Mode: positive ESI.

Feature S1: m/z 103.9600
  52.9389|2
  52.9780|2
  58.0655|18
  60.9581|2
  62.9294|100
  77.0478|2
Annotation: Reads as inorganic or metal-containing ion. This scan alone may not settle the call. It comes off at 489 s.

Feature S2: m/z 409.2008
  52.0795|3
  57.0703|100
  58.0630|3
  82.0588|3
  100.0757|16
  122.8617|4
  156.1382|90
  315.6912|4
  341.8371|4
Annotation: [M+H]+ of C18H36N2O2S3; best candidate, uncertain: S-(dibutylcarbamoyldisulfanyl) N,N-dibutylcarbamothioate, CCCCN(CCCC)C(=O)SSSC(=O)N(CCCC)CCCC. It comes off at 488 s.
Possible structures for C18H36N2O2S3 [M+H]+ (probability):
- S-(dibutylcarbamoyldisulfanyl) N,N-dibutylcarbamothioate, CCCCN(CCCC)C(=O)SSSC(=O)N(CCCC)CCCC (0.66)
- not listed (0.34)
Peak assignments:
- 57.0703 C4H9+
- 100.0757 C5H10NO+
- 156.1382 C9H18NO+

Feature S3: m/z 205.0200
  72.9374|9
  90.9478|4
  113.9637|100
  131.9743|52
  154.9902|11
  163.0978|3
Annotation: Reads as inorganic or metal-containing ion. It comes off at 498 s.

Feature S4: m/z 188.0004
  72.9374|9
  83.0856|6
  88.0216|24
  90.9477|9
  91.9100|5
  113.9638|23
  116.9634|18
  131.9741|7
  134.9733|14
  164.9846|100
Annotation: Reads as inorganic or metal-containing ion. It comes off at 508 s.

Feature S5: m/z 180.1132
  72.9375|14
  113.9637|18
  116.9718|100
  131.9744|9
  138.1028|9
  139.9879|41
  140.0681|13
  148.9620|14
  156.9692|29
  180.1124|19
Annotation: Best ion formula, uncertain: C9H14N3O+. The call may need more than this one scan. Some main peaks are unassigned, so the spectrum may be mixed. It comes off at 501 s.

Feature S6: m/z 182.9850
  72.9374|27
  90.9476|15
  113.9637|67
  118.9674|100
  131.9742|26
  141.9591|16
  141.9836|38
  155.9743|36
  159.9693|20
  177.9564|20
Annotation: Reads as inorganic or metal-containing ion. It comes off at 492 s.

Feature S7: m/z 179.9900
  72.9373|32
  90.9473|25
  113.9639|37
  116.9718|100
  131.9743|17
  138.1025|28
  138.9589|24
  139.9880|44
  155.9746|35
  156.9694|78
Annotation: Reads as inorganic or metal-containing ion. It comes off at 505 s.

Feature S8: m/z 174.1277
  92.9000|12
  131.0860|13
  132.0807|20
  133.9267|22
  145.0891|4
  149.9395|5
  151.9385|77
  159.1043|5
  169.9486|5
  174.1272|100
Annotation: The ion is C12H16N+. It comes off at 492 s.

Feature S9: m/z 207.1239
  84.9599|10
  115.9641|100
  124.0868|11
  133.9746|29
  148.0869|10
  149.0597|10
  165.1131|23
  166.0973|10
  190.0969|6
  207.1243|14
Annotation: The ion is C10H15N4O+. This scan alone may not settle the call. Some main peaks are unassigned, so the spectrum may be mixed. It comes off at 494 s.

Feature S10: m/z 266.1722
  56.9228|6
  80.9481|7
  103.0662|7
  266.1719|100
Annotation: Best ion formula, uncertain: C13H25NNaO3+. This ion alone may not settle the call. It comes off at 492 s.

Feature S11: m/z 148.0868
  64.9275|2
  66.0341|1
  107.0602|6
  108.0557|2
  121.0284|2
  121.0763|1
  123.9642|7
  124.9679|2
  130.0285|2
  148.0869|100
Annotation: Best ion formula, uncertain: C8H10N3+. It comes off at 507 s.

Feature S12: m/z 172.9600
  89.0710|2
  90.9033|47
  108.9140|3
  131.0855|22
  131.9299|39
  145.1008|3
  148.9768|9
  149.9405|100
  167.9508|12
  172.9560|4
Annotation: Reads as inorganic or metal-containing ion. It comes off at 497 s.

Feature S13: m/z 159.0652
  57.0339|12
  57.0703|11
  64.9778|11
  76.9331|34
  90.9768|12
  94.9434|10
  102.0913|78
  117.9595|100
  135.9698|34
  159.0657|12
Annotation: Reads as inorganic or metal-containing ion. This scan alone may not settle the call. It comes off at 487 s.

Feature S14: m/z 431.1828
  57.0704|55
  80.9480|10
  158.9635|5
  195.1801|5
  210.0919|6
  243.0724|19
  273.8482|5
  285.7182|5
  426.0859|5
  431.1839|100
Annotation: [M+Na]+ of C18H36N2O2S3; best candidate, uncertain: S-(dibutylcarbamoyldisulfanyl) N,N-dibutylcarbamothioate, CCCCN(CCCC)C(=O)SSSC(=O)N(CCCC)CCCC. This ion alone may not settle the call. It comes off at 489 s.
Peak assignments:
- 57.0704 C4H9+
- 431.1839 precursor

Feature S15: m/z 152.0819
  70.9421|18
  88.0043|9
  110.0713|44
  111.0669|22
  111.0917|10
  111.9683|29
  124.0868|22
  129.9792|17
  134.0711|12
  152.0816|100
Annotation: Best ion formula, uncertain: C7H10N3O+. It comes off at 500 s.

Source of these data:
Instrument: Q Exactive
Sample: run type: blank
Data set: SEED - Saliva Dataset
Tags: saliva, human, SEED
